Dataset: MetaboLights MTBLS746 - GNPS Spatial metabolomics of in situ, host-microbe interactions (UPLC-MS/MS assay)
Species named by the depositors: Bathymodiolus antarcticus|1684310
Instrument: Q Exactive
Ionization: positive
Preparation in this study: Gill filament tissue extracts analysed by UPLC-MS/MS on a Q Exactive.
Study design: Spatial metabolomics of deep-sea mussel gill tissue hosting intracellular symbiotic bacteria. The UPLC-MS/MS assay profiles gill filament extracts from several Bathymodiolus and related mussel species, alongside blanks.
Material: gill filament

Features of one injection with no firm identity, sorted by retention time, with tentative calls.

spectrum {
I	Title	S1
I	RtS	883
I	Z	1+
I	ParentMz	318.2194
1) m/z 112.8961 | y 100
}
Ion formula C18H33KNO+; adduct and structure open. This ion alone may not settle the call. Some main peaks are unassigned, so the spectrum may be mixed.

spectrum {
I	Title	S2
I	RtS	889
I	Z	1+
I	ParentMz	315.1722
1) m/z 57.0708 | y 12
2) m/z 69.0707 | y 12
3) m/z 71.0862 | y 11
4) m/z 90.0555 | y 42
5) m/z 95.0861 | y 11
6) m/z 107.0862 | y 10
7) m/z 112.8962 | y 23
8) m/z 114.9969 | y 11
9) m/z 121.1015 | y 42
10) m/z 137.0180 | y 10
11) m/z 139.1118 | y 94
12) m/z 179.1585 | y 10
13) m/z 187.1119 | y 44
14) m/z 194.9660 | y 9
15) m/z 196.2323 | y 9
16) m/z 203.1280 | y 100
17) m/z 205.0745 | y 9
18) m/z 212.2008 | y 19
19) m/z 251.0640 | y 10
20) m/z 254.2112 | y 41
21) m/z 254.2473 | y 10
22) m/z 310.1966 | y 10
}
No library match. No confident formula. Small ions: 139.1118 C9H15O+, 121.1015 C9H13+, 107.0862 C8H11+, 95.0861 C7H11+, 90.0555 C3H8NO2+, 71.0862 C5H11+, 69.0707 C5H9+.

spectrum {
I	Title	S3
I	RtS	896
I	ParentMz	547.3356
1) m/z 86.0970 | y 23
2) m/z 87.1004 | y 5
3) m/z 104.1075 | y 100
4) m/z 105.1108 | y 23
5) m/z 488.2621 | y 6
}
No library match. Ranked ion formulas (unconfirmed): C28H48N2NaO7+ (68% of fragment height). Small ions: 104.1075 C5H14NO+, 86.0970 C5H12N+.

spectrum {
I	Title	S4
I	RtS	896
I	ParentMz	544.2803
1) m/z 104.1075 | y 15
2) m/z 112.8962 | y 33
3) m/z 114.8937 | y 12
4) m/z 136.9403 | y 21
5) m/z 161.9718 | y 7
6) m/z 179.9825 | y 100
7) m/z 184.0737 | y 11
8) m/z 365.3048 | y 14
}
A weak lead: LPC 17:2, C25H48NO7P, [M+K]+. (p = 0.57).
Peak assignments: 179.9825 C2H8KNO4P+; 161.9718 C2H6KNO3P+; 104.1075 C5H14NO+

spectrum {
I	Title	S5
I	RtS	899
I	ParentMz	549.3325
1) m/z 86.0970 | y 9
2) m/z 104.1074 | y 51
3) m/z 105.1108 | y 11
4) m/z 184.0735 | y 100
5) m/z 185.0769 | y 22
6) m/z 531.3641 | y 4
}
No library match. No confident formula. Small ions: 104.1074 C5H14NO+, 86.0970 C5H12N+.

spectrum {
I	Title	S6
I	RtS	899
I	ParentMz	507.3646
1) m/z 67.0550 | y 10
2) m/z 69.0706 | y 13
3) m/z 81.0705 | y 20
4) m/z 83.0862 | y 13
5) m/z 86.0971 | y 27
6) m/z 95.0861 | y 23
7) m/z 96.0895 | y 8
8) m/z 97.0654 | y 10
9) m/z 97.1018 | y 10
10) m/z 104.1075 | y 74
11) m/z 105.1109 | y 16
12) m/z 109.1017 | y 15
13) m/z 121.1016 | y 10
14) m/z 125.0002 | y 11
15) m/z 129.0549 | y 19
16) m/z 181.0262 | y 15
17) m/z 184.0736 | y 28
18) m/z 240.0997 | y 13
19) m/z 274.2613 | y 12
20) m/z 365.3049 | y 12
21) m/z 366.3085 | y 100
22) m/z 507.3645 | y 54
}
Tentative composition C26H53NO6P+. What was isolated is the M+1 isotope of that ion. (p = 0.88)

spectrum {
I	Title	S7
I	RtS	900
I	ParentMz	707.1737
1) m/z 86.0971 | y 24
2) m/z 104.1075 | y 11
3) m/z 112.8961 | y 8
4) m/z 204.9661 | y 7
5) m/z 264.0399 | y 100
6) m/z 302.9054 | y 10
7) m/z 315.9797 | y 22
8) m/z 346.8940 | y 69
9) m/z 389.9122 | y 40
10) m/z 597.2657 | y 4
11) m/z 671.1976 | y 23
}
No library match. No confident formula. Losses from the precursor: HCl to 671.1976. Small ions: 104.1075 C5H14NO+, 86.0971 C5H12N+.

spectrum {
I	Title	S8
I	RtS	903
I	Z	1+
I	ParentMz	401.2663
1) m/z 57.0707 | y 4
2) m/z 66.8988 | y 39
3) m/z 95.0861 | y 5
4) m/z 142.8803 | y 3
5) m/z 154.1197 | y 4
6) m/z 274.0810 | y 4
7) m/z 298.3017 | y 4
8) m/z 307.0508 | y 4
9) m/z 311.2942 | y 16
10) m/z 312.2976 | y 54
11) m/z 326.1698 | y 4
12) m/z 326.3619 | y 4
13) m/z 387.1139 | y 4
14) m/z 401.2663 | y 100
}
Ion formula C23H38NaO4+; adduct and structure open. This ion alone may not settle the call. Some main peaks are unassigned, so the spectrum may be mixed.

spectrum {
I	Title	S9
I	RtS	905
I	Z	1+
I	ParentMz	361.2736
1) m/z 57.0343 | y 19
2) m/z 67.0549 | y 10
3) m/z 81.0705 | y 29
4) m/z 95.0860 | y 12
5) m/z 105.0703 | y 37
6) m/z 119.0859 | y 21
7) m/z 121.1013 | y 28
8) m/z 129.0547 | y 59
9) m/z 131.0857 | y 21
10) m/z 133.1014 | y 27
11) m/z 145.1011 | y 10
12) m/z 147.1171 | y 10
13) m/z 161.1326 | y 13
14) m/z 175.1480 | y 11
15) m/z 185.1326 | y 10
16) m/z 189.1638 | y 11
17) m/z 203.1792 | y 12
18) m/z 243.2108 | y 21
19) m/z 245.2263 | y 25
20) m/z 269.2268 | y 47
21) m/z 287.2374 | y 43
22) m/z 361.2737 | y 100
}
A weak lead: MG 20:4, C23H38O4, [M+H-H2O]+. (p = 0.69).
Peak assignments: 361.2737 precursor; 287.2374 C20H31O+ loss of C3H6O2; 269.2268 C20H29+ loss of C3H8O3; 243.2108 C18H27+ loss of C5H10O3; 203.1792 C15H23+ loss of C8H14O3; 189.1638 C14H21+ loss of C9H16O3; 185.1326 C14H17+ loss of C9H20O3; 175.1480 C13H19+ loss of C10H18O3; 161.1326 C12H17+; 147.1171 C11H15+; 145.1011 C11H13+; 133.1014 C10H13+; 131.0857 C10H11+; 129.0547 C6H9O3+; 121.1013 C9H13+; 119.0859 C9H11+; 105.0703 C8H9+; 95.0860 C7H11+; 81.0705 C6H9+; 67.0549 C5H7+; 57.0343 C3H5O+

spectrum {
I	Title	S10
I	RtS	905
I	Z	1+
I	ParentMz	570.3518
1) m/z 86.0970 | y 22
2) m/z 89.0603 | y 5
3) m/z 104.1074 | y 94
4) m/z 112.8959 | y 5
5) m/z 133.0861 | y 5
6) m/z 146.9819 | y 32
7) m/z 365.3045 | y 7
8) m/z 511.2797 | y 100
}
A weak lead: LPC 20:2, C28H54NO7P, [M+Na]+. (p = 0.54).
Peak assignments: 511.2797 C25H45NaO7P+ loss of C3H9N; 365.3045 C21H42NaO3+; 146.9819 C2H5NaO4P+; 104.1074 C5H14NO+; 86.0970 C5H12N+

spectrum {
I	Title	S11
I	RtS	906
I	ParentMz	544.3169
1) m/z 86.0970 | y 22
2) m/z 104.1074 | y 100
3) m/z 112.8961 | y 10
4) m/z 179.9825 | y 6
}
A weak lead: LPC O-18:2, C26H52NO6P, [M+K]+. This ion alone may not settle the call. (p = 0.62).
Peak assignments: 179.9825 C2H8KNO4P+; 104.1074 C5H14NO+; 86.0970 C5H12N+

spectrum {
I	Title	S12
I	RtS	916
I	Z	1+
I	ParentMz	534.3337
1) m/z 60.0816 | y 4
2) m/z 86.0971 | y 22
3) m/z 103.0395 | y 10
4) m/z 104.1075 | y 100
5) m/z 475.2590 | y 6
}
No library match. No confident formula. Small ions: 104.1075 C5H14NO+, 103.0395 C4H7O3+, 86.0971 C5H12N+.

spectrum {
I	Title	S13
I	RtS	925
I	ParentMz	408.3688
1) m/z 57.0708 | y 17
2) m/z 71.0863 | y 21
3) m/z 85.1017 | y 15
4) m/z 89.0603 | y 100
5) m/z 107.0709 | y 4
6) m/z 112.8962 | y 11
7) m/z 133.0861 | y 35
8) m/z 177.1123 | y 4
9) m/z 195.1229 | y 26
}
[M+NH4]+ of C22H46O5; a weak lead is 2-[2-[2-(2-tetradecoxyethoxy)ethoxy]ethoxy]ethanol, CCCCCCCCCCCCCCOCCOCCOCCOCCO or something close to it. (p = 0.62).
Structure candidates for C22H46O5 [M+NH4]+, most likely first: 0.62 2-[2-[2-(2-tetradecoxyethoxy)ethoxy]ethoxy]ethanol, CCCCCCCCCCCCCCOCCOCCOCCOCCO; 0.38 none of these
Peak assignments: 195.1229 C8H19O5+; 107.0709 C4H11O3+; 85.1017 C6H13+; 71.0863 C5H11+; 57.0708 C4H9+

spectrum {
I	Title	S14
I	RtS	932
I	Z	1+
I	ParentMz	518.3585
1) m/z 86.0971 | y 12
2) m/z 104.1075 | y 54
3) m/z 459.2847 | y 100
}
Likely the lipid LPC O-17:0 (C25H54NO6P, [M+Na]+). (p = 0.74).
Peak assignments: 459.2847 C22H45NaO6P+ loss of C3H9N; 104.1075 C5H14NO+; 86.0971 C5H12N+

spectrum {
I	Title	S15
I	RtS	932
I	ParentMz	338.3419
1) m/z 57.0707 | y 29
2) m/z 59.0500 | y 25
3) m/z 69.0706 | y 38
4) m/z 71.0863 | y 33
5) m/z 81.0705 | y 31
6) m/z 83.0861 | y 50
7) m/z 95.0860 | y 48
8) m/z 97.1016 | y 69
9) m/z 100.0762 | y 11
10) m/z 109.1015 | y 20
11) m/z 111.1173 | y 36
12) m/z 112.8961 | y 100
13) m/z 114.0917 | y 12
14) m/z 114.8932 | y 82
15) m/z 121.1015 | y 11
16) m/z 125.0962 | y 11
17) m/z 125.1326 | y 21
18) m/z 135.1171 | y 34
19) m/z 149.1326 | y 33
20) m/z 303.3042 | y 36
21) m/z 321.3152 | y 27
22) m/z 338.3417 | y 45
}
A weak lead: FA 22:1 amide, C22H43NO, [M+H]+. (p = 0.64).
Peak assignments: 338.3417 precursor; 149.1326 C11H17+ loss of C11H27NO; 135.1171 C10H15+; 125.1326 C9H17+; 125.0962 C8H13O+; 121.1015 C9H13+; 114.0917 C6H12NO+; 111.1173 C8H15+; 109.1015 C8H13+; 100.0762 C5H10NO+; 97.1016 C7H13+; 95.0860 C7H11+; 83.0861 C6H11+; 81.0705 C6H9+; 71.0863 C5H11+; 69.0706 C5H9+; 59.0500 C3H7O+; 57.0707 C4H9+

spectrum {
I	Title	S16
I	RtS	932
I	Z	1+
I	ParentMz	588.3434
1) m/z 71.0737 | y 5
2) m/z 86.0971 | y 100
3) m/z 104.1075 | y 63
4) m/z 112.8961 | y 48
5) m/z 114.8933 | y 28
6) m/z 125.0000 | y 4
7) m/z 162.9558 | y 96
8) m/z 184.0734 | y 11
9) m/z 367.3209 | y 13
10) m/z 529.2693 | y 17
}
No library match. Ranked ion formulas (unconfirmed): C28H56KNO7P+ (65% of fragment height). If right, neutral C28H56NO7P, [M+K]+. If C28H56KNO7P+: main product ions: 529.2693 C25H47KO7P+, 367.3209 C23H43O3+, 162.9558 C2H5KO4P+, 104.1075 C5H14NO+, 86.0971 C5H12N+.

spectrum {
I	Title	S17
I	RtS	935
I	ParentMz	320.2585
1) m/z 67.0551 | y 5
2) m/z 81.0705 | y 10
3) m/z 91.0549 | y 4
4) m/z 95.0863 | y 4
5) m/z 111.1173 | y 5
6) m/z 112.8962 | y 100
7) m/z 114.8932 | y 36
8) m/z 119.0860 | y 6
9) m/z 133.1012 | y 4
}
Ion formula C20H34NO2+; adduct and structure open. Some main peaks are unassigned, so the spectrum may be mixed.

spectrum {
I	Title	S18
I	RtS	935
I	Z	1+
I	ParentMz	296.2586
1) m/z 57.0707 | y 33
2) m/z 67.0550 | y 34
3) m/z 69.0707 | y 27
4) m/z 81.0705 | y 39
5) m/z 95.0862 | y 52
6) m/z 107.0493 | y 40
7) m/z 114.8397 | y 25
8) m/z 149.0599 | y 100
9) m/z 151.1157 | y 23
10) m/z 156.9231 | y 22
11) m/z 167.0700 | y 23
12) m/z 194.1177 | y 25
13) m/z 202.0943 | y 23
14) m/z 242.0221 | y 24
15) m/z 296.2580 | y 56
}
Ion formula C18H34NO2+; adduct and structure open.

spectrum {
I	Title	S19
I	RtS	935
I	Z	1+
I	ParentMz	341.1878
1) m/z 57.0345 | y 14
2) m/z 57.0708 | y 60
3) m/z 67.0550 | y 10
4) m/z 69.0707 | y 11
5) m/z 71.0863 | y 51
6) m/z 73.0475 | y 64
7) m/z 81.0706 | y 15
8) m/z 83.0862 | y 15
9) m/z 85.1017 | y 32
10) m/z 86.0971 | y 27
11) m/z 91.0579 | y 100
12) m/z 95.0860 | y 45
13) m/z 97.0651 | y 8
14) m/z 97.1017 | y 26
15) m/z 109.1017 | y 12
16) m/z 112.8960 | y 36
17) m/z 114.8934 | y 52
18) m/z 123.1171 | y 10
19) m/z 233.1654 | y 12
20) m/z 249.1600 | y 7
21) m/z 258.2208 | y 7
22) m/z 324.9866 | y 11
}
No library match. No confident formula. Small ions: 123.1171 C9H15+, 109.1017 C8H13+, 97.1017 C7H13+, 97.0651 C6H9O+, 95.0860 C7H11+, 86.0971 C5H12N+, 85.1017 C6H13+, 83.0862 C6H11+, 81.0706 C6H9+, 71.0863 C5H11+, 67.0550 C5H7+.

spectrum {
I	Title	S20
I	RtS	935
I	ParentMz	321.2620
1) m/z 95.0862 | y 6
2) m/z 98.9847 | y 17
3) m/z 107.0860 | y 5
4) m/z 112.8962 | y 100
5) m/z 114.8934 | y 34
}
Ion formula C20H34NO2+; adduct and structure open. What was isolated is the M+1 isotope of that ion.

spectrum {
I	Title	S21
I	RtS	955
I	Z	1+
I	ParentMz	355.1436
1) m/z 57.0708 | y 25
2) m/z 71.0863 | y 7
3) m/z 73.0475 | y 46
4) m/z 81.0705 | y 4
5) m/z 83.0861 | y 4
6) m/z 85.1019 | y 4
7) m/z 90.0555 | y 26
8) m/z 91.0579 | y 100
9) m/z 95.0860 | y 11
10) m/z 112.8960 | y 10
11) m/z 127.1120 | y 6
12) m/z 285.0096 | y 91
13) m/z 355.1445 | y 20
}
Reads as siloxane background ion. (p = 0.95)

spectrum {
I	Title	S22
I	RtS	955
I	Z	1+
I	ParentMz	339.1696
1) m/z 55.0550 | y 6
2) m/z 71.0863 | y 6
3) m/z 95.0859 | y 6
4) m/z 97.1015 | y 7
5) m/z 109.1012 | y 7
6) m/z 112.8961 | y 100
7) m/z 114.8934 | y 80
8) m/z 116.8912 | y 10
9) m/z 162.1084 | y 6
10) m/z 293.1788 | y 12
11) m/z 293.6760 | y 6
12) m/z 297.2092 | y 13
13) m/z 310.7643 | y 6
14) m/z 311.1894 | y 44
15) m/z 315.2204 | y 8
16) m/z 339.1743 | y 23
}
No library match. No confident formula. Small ions: 109.1012 C8H13+, 97.1015 C7H13+, 95.0859 C7H11+, 71.0863 C5H11+.
